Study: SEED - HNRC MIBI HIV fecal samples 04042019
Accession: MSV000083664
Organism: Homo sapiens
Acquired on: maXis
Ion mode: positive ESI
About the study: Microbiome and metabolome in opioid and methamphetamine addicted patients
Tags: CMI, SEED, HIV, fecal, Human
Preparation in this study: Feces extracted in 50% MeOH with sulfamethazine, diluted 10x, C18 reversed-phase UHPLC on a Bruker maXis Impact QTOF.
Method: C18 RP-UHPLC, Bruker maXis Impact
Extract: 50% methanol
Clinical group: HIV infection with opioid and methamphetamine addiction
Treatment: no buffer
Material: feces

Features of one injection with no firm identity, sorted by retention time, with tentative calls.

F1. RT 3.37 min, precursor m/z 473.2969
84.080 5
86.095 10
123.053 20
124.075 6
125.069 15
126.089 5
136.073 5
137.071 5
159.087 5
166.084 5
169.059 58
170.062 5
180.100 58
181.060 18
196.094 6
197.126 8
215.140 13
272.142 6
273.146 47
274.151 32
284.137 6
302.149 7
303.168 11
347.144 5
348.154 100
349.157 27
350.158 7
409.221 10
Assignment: Likely formula C22H40N4O7 ([M+H]+, ion C22H41N4O7+). This scan alone may not settle the call. Estimated probability 0.80.
Peak formulas, by exact mass: 84.080: C5H10N+ | 86.095: C5H12N+ | 123.053: C6H7N2O+ | 124.075: C7H10NO+ | 125.069: C6H9N2O+ | 126.089: C7H12NO+ | 136.073: C8H10NO+ | 166.084: C9H12NO2+ | 169.059: C7H9N2O3+ | 180.100: C10H14NO2+ | 181.060: C11H7N3+• | 196.094: C10H14NO3+ | 197.126: C10H17N2O2+ | 215.140: C15H19O+ | 272.142: C8H22N3O7+

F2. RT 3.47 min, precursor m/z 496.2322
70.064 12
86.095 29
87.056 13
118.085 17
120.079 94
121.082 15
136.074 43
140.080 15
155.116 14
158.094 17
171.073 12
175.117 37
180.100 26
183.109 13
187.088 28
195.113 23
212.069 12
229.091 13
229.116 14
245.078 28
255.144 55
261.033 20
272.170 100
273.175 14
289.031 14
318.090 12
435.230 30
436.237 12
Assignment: Small ions: 140.080 C6H10N3O+, 118.085 C5H12NO2+, 86.095 C5H12N+, 70.064 C4H8N+. Possible markers: 86.095 (leucine or isoleucine immonium). No formula scored well. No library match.

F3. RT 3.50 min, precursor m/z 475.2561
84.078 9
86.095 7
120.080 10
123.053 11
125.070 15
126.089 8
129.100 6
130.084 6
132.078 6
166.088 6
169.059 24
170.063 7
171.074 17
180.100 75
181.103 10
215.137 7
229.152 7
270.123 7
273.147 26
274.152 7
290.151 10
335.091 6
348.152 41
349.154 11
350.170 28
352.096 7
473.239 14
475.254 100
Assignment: Small ions: 120.080 C8H10N+, 86.095 C5H12N+. No formula scored well. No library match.

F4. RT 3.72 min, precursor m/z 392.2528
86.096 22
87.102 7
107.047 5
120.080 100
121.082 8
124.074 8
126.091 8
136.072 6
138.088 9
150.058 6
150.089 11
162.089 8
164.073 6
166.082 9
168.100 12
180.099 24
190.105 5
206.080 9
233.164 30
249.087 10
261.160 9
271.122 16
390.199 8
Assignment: Tentatively Leu-Ile-Phe, CCC(C)C(NC(=O)C(N)CC(C)C)C(=O)NC(Cc1ccccc1)C(=O)O or a related isomer (C21H33N3O4, [M+H]+). Estimated probability 0.50.
Peak formulas, by exact mass: 86.096: C5H12N+ | 107.047: C7H7O+ | 120.080: C8H10N+ | 124.074: C7H10NO+ | 126.091: C7H12NO+ | 150.089: C9H12NO+ | 162.089: C10H12NO+ | 168.100: C9H14NO2+ | 190.105: C8H16NO4+ | 206.080: C11H12NO3+ (C10H22N2O lost) | 233.164: C14H21N2O+ (C7H13NO3 lost) | 261.160: C20H21+ (CH13N3O4 lost)

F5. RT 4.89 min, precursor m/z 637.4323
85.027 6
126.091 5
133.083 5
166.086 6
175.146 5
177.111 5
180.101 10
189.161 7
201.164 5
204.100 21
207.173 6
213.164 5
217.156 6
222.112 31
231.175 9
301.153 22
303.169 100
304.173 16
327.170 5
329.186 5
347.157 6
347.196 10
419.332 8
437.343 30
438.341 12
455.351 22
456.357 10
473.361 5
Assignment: Likely formula C36H60O9 ([M+H]+, ion C36H61O9+). This scan alone may not settle the call. Estimated probability 0.79.
Peak formulas, by exact mass: 85.027: C4H5O2+ | 175.146: C13H19+ | 189.161: C14H21+ | 207.173: C14H23O+ | 217.156: C15H21O+ | 303.169: C22H23O+ | 327.170: C24H23O+ | 329.186: C24H25O+ | 347.196: C24H27O2+ | 419.332: C23H47O6+ | 437.343: C23H49O7+

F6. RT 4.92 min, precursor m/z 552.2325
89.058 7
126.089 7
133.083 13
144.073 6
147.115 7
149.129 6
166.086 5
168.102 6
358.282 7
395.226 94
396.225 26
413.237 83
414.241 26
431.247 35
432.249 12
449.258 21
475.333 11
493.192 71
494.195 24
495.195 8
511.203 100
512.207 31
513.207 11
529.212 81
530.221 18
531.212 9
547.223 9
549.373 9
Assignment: Small ions: 147.115 C11H15+, 89.058 C4H9O2+. Formula candidates: C25H40NNaO9P+ (score 0.11, explains 72%). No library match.

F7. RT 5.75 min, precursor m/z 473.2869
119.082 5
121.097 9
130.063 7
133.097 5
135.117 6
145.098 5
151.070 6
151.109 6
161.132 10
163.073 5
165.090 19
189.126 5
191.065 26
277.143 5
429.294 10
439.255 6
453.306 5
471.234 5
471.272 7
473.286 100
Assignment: Best ion formula, uncertain: C26H42NaO6+. Another ion of the same compound would help confirm this. Estimated probability 0.66.
Peak formulas, by exact mass: 151.070: C7H12NaO2+ | 151.109: C10H15O+ | 163.073: C10H11O2+ | 165.090: C10H13O2+ | 189.126: C13H17O+ | 191.065: C9H12NaO3+ | 429.294: C25H42NaO4+ (CO2 lost) | 473.286: C26H42NaO6+ (precursor)
